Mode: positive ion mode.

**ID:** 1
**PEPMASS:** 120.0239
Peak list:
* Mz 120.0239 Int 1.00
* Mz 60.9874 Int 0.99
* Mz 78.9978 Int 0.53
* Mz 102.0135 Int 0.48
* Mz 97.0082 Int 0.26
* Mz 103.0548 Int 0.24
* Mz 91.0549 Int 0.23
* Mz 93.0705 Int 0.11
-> Neutral losses: H2O to 102.0135. No formula scored well. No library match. The spectrum may be mixed. It comes off at 106 s. Energy setting: 30.

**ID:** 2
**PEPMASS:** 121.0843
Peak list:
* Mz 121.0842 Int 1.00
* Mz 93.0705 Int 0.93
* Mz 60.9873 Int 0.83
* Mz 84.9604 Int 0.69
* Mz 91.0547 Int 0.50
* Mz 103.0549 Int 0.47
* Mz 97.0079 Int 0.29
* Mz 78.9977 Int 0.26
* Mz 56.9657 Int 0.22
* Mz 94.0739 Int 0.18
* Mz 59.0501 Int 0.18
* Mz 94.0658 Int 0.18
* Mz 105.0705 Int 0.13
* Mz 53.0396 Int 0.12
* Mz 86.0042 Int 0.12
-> Ion formula probably C8H10N+. What was isolated is the M+1 isotope of that ion. The spectrum may be mixed. It comes off at 106 s. Energy setting: 30.

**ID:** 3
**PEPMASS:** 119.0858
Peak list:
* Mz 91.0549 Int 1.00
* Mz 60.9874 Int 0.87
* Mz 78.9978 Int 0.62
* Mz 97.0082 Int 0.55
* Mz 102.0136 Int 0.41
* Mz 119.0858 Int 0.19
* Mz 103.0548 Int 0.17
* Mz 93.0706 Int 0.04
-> Neutral losses: C2H4 to 91.0549. Fragments with one fitting formula: 103.0548 C8H7+, 91.0549 C7H7+. No formula scored well. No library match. It comes off at 106 s. Energy setting: 30.

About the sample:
Species: Homo sapiens
MS platform: Thermo Q Exactive Orbitrap
This injection: method: positive mode, reversed phase; strain: T24 bladder cancer cell line; material: cultured cells; time: 24 h; treatment: Hypoxia plus glucose restriction; chromatography: Reversed phase; Acquity UPLC HSS T3 (150 x 2.1mm,1.8um)
Title: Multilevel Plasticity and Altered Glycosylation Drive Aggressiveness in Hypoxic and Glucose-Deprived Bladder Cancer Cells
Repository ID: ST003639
